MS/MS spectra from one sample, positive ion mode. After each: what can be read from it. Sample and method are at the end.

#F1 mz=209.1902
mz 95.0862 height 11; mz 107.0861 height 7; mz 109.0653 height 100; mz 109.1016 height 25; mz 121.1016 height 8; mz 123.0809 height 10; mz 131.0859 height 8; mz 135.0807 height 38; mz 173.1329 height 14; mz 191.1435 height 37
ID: Likely formula C14H24O ([M+H]+, ion C14H25O+). Estimated probability 0.87. Elutes at 12.7 min.
Annotated peaks: m/z 123.0809 C8H11O+ loss of C6H14; m/z 121.1016 C9H13+ loss of C5H12O; m/z 109.1016 C8H13+ loss of C6H12O; m/z 109.0653 C7H9O+ loss of C7H16; m/z 107.0861 C8H11+ loss of C6H14O; m/z 95.0862 C7H11+ loss of C7H14O

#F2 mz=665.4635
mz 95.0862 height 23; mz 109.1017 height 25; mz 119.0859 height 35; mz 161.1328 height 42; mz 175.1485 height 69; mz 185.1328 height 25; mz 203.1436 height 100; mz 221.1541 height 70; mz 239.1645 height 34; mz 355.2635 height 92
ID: Best ion formula, uncertain: C38H65O9+. Estimated probability 0.50. Elutes at 13.1 min.
Annotated peaks: m/z 355.2635 C24H35O2+; m/z 239.1645 C14H23O3+; m/z 221.1541 C14H21O2+; m/z 203.1436 C14H19O+; m/z 185.1328 C14H17+; m/z 175.1485 C13H19+; m/z 161.1328 C12H17+; m/z 119.0859 C9H11+; m/z 109.1017 C8H13+; m/z 95.0862 C7H11+

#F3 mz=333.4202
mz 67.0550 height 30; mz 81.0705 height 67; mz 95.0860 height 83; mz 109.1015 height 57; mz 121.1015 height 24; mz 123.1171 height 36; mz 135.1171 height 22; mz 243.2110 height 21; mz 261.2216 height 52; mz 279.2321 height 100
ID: By mass alone: 123.1171 C9H15+, 121.1015 C9H13+, 109.1015 C8H13+, 95.0860 C7H11+, 81.0705 C6H9+, 67.0550 C5H7+. Elutes at 12.7 min.

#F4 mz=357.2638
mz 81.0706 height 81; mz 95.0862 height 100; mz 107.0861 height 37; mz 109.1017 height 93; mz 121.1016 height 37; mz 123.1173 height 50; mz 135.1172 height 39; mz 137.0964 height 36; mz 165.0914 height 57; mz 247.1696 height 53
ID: Likely formula C20H36O5 ([M+H]+, ion C20H37O5+). Estimated probability 0.75. Elutes at 13.7 min.
Annotated peaks: m/z 165.0914 C10H13O2+ loss of C10H24O3; m/z 137.0964 C9H13O+; m/z 135.1172 C10H15+; m/z 123.1173 C9H15+; m/z 121.1016 C9H13+; m/z 109.1017 C8H13+; m/z 107.0861 C8H11+; m/z 95.0862 C7H11+; m/z 81.0706 C6H9+

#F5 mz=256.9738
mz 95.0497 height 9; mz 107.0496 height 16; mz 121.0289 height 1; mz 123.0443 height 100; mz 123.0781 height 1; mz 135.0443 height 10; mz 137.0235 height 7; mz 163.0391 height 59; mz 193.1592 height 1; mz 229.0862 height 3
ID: Not annotated. Elutes at 12.0 min.

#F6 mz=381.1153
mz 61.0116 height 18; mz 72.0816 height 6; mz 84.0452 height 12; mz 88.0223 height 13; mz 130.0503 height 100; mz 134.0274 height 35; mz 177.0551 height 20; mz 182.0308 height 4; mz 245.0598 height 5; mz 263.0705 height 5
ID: Best ion formula, uncertain: C14H25N2O6S2+. Likely class: Carboxylic acids and derivatives. Estimated probability 0.57. Elutes at 10.9 min.
Annotated peaks: m/z 263.0705 C9H15N2O5S+ loss of C5H10OS; m/z 245.0598 C9H13N2O4S+ loss of C5H12O2S; m/z 182.0308 C5H12NO2S2+ loss of C9H13NO4; m/z 177.0551 C10H9O3+; m/z 134.0274 C4H8NO2S+; m/z 130.0503 C5H8NO3+; m/z 88.0223 C3H6NS+; m/z 84.0452 C4H6NO+; m/z 72.0816 C4H10N+; m/z 61.0116 C2H5S+

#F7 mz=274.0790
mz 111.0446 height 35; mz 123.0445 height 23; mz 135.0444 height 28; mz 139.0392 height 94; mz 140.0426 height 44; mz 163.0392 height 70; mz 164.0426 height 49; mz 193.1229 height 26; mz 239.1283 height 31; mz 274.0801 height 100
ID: Best ion formula, uncertain: C15H13O5+. The selected precursor is its M+1 isotope peak. Elutes at 11.2 min.

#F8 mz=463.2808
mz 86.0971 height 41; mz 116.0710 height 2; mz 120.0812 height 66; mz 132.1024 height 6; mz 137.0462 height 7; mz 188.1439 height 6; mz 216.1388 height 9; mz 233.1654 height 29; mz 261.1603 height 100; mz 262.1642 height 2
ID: By mass alone: 120.0812 C8H10N+, 86.0971 C5H12N+. Possible markers: 120.0812 (phenylalanine immonium), 86.0971 (leucine or isoleucine immonium). Ranked ion formulas (unconfirmed): C25H39N2O6+, score 0.46. Elutes at 11.7 min.

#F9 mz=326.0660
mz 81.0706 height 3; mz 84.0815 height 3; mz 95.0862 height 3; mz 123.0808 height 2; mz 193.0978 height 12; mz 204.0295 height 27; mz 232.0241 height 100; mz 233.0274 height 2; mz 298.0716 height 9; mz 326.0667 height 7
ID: Ranked ion formulas (unconfirmed): C9H16N3O8S+, score 0.54. The first would be C9H15N3O8S as [M+H]+. Under C9H16N3O8S+: fragment formulas: 298.0716 C8H16N3O7S+, 232.0241 C3H10N3O7S+. Elutes at 11.9 min.

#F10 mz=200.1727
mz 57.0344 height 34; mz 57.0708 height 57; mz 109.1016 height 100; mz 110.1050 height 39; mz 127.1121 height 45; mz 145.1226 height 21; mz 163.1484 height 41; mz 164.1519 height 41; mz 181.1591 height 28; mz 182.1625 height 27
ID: The ion is C12H23O2+. The selected precursor is its M+1 isotope peak. Estimated probability 0.98. Elutes at 13.5 min.

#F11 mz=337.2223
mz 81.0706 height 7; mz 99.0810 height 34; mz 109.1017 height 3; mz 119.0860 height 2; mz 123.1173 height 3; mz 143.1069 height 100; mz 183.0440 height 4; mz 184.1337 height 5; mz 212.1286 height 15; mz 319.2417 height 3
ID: Best ion formula, uncertain: C16H33O7+. Estimated probability 0.57. Elutes at 13.0 min.
Annotated peaks: m/z 143.1069 C8H15O2+ loss of C8H18O5; m/z 99.0810 C6H11O+; m/z 81.0706 C6H9+
Candidates for C16H32O7 [M+H]+, with the chance of each: CCCCCC(=O)OCCOCCOCCOCCOCCO: 19%; something else: 81%

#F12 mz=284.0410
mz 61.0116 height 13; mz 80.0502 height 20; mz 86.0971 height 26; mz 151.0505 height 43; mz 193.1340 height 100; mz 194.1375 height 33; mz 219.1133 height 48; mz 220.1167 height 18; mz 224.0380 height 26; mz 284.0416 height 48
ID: By mass alone: 80.0502 C5H6N+. Elutes at 11.3 min.

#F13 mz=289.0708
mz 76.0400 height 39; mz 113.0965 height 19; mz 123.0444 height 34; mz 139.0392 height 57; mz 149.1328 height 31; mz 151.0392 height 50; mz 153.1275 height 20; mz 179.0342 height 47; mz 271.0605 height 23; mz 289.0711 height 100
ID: The ion is C15H13O6+. Elutes at 11.8 min.

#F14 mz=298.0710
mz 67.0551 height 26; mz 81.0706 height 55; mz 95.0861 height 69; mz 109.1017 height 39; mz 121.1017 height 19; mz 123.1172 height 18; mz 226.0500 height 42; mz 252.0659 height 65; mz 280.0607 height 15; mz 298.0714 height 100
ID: Losses from the precursor: H2O to 280.0607, CH2O2 to 252.0659. By mass alone: 95.0861 C7H11+, 81.0706 C6H9+, 67.0551 C5H7+. Elutes at 14.0 min.

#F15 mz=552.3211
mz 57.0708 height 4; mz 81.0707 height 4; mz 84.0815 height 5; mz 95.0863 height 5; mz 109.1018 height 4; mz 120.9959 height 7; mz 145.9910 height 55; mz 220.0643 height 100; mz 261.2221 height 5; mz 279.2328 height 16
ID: Ranked ion formulas (unconfirmed): C26H50NO9S+, score 0.16. Elutes at 12.7 min.

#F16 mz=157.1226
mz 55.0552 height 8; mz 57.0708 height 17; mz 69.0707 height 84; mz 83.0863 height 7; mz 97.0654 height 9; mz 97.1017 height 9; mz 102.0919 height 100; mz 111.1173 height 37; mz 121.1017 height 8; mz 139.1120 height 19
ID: Likely formula C9H16O2 ([M+H]+, ion C9H17O2+). Estimated probability 0.91. Elutes at 14.2 min.
Annotated peaks: m/z 139.1120 C9H15O+ loss of H2O; m/z 121.1017 C9H13+ loss of 2 H2O; m/z 111.1173 C8H15+ loss of CH2O2; m/z 97.1017 C7H13+ loss of C2H4O2; m/z 97.0654 C6H9O+ loss of C3H8O; m/z 83.0863 C6H11+ loss of C3H6O2; m/z 69.0707 C5H9+ loss of C4H8O2; m/z 57.0708 C4H9+ loss of C5H8O2; m/z 55.0552 C4H7+ loss of C5H10O2

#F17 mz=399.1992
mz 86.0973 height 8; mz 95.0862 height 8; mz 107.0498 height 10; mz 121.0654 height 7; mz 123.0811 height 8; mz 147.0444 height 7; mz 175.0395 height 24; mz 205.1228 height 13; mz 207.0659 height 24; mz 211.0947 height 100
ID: Best ion formula, uncertain: C18H32NaO8+. Estimated probability 0.68. Elutes at 11.1 min.
Annotated peaks: m/z 211.0947 C9H16NaO4+ loss of C9H16O4; m/z 207.0659 C11H11O4+ loss of C7H21NaO4; m/z 205.1228 C13H17O2+ loss of C5H15NaO6; m/z 175.0395 C10H7O3+; m/z 147.0444 C9H7O2+; m/z 123.0811 C8H11O+; m/z 121.0654 C8H9O+; m/z 107.0498 C7H7O+; m/z 95.0862 C7H11+

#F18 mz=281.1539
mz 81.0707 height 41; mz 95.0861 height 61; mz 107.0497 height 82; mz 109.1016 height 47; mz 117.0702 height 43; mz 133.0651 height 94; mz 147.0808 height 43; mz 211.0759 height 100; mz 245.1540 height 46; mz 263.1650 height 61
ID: Likely formula C19H20O2 ([M+H]+, ion C19H21O2+). Estimated probability 0.80. Elutes at 14.3 min.
Annotated peaks: m/z 211.0759 C14H11O2+ loss of C5H10; m/z 147.0808 C10H11O+ loss of C9H10O; m/z 133.0651 C9H9O+ loss of C10H12O; m/z 117.0702 C9H9+ loss of C10H12O2; m/z 109.1016 C8H13+ loss of C11H8O2; m/z 107.0497 C7H7O+ loss of C12H14O; m/z 95.0861 C7H11+ loss of C12H10O2; m/z 81.0707 C6H9+
Candidates for C19H20O2 [M+H]+, with the chance of each: Oc1ccc2cc1Oc1ccc(cc1)CCCC=CCC2: 46%; something else: 54%

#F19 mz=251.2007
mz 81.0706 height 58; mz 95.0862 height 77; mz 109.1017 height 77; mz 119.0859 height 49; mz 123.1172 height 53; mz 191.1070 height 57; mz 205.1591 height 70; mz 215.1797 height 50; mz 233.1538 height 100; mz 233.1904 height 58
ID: The ion is C16H27O2+. Estimated probability 1.00. Elutes at 11.8 min.
Annotated peaks: m/z 233.1904 C16H25O+ loss of H2O; m/z 215.1797 C16H23+ loss of 2 H2O; m/z 205.1591 C14H21O+ loss of C2H6O; m/z 123.1172 C9H15+ loss of C7H12O2; m/z 119.0859 C9H11+ loss of C7H16O2; m/z 109.1017 C8H13+ loss of C8H14O2; m/z 95.0862 C7H11+ loss of C9H16O2; m/z 81.0706 C6H9+ loss of C10H18O2

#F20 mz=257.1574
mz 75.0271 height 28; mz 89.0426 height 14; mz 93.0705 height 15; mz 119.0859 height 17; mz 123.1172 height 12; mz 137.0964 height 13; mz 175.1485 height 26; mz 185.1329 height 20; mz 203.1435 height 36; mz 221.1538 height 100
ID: Ranked ion formulas (unconfirmed): C14H25O2S+, score 0.87. Under C14H25O2S+: main product ions: 221.1538 C14H21O2+, 203.1435 C14H19O+, 185.1329 C14H17+, 175.1485 C13H19+, 137.0964 C9H13O+, 123.1172 C9H15+, 119.0859 C9H11+, 93.0705 C7H9+, 89.0426 C4H9S+, 75.0271 C3H7S+. Elutes at 14.1 min.

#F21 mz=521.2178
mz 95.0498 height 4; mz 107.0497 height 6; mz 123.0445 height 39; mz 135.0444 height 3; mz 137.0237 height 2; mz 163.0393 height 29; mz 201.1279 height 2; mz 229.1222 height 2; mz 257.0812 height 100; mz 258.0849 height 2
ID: Ranked ion formulas (unconfirmed): C30H33O8+, score 0.84. Under C30H33O8+: peaks explained: 257.0812 C15H13O4+, 163.0393 C9H7O3+, 123.0445 C7H7O2+, 107.0497 C7H7O+. Elutes at 12.0 min.

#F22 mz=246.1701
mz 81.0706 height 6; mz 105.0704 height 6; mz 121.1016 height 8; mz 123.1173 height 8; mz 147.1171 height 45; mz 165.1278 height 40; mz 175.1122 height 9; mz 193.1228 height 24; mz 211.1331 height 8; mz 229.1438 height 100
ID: Probably FA 12:2;O2, C12H20O4, as [M+NH4]+. Estimated probability 0.71. Elutes at 12.7 min.
Annotated peaks: m/z 229.1438 C12H21O4+ loss of NH3; m/z 211.1331 C12H19O3+ loss of H2O + NH3; m/z 193.1228 C12H17O2+ loss of 2 H2O + NH3; m/z 175.1122 C12H15O+ loss of H9NO3; m/z 165.1278 C11H17O+ loss of CH7NO3; m/z 147.1171 C11H15+ loss of CH9NO4; m/z 123.1173 C9H15+ loss of C3H9NO4; m/z 121.1016 C9H13+ loss of C3H11NO4; m/z 105.0704 C8H9+ loss of C4H15NO4; m/z 81.0706 C6H9+ loss of C6H15NO4

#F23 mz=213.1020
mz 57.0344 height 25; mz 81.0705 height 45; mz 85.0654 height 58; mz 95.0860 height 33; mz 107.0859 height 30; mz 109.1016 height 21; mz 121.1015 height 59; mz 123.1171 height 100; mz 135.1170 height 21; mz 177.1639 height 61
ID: Best ion formula, uncertain: C13H13N2O+. Another ion of the same compound would help confirm this. Elutes at 14.5 min.

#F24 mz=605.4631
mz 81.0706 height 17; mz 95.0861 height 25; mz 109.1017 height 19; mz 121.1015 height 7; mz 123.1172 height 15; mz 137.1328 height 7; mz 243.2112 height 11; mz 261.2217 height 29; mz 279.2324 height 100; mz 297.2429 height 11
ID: Ranked ion formulas (unconfirmed): C33H65O9+, score 0.66. The first would be C33H64O9 as [M+H]+. Under C33H65O9+: main product ions: 297.2429 C18H33O3+, 279.2324 C18H31O2+, 261.2217 C18H29O+, 243.2112 C18H27+, 137.1328 C10H17+, 123.1172 C9H15+, 121.1015 C9H13+, 109.1017 C8H13+, 95.0861 C7H11+, 81.0706 C6H9+. Elutes at 12.7 min.

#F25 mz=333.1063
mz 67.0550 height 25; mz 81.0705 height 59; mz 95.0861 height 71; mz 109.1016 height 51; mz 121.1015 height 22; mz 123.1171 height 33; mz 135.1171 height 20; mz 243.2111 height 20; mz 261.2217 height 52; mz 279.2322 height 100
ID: Best ion formula, uncertain: C14H18N2NaO6+. Another ion of the same compound would help confirm this. Estimated probability 0.55. Elutes at 12.7 min.
Annotated peaks: m/z 135.1171 C10H15+ loss of C4H3N2NaO6; m/z 123.1171 C9H15+; m/z 121.1015 C9H13+; m/z 109.1016 C8H13+; m/z 95.0861 C7H11+; m/z 81.0705 C6H9+; m/z 67.0550 C5H7+

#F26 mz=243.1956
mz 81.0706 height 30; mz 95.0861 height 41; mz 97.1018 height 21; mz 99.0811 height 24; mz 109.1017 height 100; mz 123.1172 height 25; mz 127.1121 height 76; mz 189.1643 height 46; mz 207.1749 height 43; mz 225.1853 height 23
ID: Losses from the precursor: H2O to 225.1853, 2 H2O to 207.1749, 3 H2O to 189.1643. By mass alone: 123.1172 C9H15+, 109.1017 C8H13+, 99.0811 C6H11O+, 97.1018 C7H13+, 95.0861 C7H11+, 81.0706 C6H9+. Elutes at 14.2 min.

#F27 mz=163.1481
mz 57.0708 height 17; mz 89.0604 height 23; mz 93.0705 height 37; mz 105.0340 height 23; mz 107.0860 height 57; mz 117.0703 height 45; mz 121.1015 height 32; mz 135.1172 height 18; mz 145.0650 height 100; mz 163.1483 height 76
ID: Best ion formula, uncertain: C12H19+. The call may need more than this one scan. Estimated probability 0.72. Elutes at 13.5 min.
Annotated peaks: m/z 163.1483 precursor; m/z 135.1172 C10H15+ loss of C2H4; m/z 121.1015 C9H13+ loss of C3H6; m/z 107.0860 C8H11+ loss of C4H8; m/z 93.0705 C7H9+ loss of C5H10; m/z 57.0708 C4H9+ loss of C8H10

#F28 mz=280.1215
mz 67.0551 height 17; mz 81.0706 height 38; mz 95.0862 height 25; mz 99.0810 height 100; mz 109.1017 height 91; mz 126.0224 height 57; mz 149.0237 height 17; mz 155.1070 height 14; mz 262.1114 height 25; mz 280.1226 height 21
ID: Losses from the precursor: H2O to 262.1114. Ranked ion formulas (unconfirmed): C11H22NO5S+, score 0.77; C14H19ClN3O+, score 0.23. The first would be C11H21NO5S as [M+H]+. Under C11H22NO5S+: fragments: 262.1114 C11H20NO4S+, 155.1070 C9H15O2+, 149.0237 C8H5O3+, 126.0224 C2H8NO3S+, 109.1017 C8H13+, 99.0810 C6H11O+, 95.0862 C7H11+, 81.0706 C6H9+, 67.0551 C5H7+. Elutes at 13.0 min.

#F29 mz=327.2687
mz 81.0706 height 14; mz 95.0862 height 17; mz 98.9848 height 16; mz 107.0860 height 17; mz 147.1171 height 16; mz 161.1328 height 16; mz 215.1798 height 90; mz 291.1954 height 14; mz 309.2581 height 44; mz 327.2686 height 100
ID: Best ion formula, uncertain: C23H35O+. Estimated probability 0.78. Elutes at 14.4 min.
Annotated peaks: m/z 327.2686 precursor; m/z 309.2581 C23H33+ loss of H2O; m/z 215.1798 C16H23+ loss of C7H12O; m/z 161.1328 C12H17+ loss of C11H18O; m/z 147.1171 C11H15+ loss of C12H20O; m/z 107.0860 C8H11+; m/z 95.0862 C7H11+; m/z 81.0706 C6H9+
Candidates, with the chance of each: CC(CC=O)C1CCC2C3CCC4CC(O)CCC4(C)C3CC(O)C12C as [M+H-2H2O]+ (in silico): 6%; C=C=CC(O)C1CCC2C3CCC4CC(O)CCC4(C)C3CCC12C as [M+H-H2O]+: 4%; C=C1C=CCC23CCC4C(CCC5CC(O)CCC54C)C2CCC13 as [M+H]+: 4%; something else: 86%

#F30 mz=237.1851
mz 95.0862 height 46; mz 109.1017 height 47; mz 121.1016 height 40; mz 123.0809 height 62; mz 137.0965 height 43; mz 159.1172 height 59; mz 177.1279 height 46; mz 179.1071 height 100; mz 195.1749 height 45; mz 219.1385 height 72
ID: Likely formula C15H24O2 ([M+H]+, ion C15H25O2+). Estimated probability 0.82. Elutes at 13.4 min.
Annotated peaks: m/z 195.1749 C13H23O+ loss of C2H2O; m/z 179.1071 C11H15O2+ loss of C4H10; m/z 177.1279 C12H17O+ loss of C3H8O; m/z 159.1172 C12H15+ loss of C3H10O2; m/z 137.0965 C9H13O+ loss of C6H12O; m/z 123.0809 C8H11O+ loss of C7H14O; m/z 121.1016 C9H13+ loss of C6H12O2; m/z 109.1017 C8H13+ loss of C7H12O2; m/z 95.0862 C7H11+ loss of C8H14O2

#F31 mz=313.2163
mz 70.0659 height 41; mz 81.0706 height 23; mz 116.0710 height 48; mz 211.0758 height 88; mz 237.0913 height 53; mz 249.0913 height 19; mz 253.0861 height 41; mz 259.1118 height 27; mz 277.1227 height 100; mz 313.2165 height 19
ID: By mass alone: 81.0706 C6H9+, 70.0659 C4H8N+. Possible markers: 70.0659 (proline immonium). Elutes at 12.5 min.

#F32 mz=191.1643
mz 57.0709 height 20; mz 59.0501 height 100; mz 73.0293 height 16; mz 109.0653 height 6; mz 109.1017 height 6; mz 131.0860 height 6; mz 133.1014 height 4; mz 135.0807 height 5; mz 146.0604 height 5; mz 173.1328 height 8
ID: Likely formula C10H22O3 ([M+H]+, ion C10H23O3+). Estimated probability 0.89. Elutes at 13.2 min.
Annotated peaks: m/z 109.1017 C8H13+ loss of C2H10O3; m/z 73.0293 C3H5O2+ loss of C7H18O; m/z 59.0501 C3H7O+ loss of C7H16O2; m/z 57.0709 C4H9+ loss of C6H14O3
Candidates for C10H22O3 [M+H]+, with the chance of each: 1-(1-butoxypropan-2-yloxy)propan-2-ol, CCCCOCC(C)OCC(C)O: 8%; 3-(3-butoxypropoxy)propan-1-ol, CCCCOCCCOCCCO (in silico): 4%; something else: 88%

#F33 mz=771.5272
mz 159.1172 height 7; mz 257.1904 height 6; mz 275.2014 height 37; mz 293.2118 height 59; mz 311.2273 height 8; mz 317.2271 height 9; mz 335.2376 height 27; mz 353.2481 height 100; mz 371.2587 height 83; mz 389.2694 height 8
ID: By mass alone: 159.1172 C12H15+. Elutes at 12.5 min.

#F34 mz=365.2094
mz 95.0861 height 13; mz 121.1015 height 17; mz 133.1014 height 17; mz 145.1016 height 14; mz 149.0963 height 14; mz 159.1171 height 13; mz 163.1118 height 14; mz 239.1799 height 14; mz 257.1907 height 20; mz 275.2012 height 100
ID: By mass alone: 159.1171 C12H15+, 145.1016 C11H13+, 133.1014 C10H13+, 121.1015 C9H13+, 95.0861 C7H11+. Ranked ion formulas (unconfirmed): C22H30NaO3+, score 0.14. Elutes at 14.4 min.

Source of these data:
Source: Mus musculus
Acquired on: Q-Exactive
Preparation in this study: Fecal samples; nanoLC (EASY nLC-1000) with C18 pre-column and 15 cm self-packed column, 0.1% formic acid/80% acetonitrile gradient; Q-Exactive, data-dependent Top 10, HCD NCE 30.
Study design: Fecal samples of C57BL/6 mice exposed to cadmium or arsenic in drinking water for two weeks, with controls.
Time: 2 weeks exposure
Material: feces
Medium: drinking water
Strain: C57BL/6
Method: nanoLC Q-Exactive positive DDA
Study: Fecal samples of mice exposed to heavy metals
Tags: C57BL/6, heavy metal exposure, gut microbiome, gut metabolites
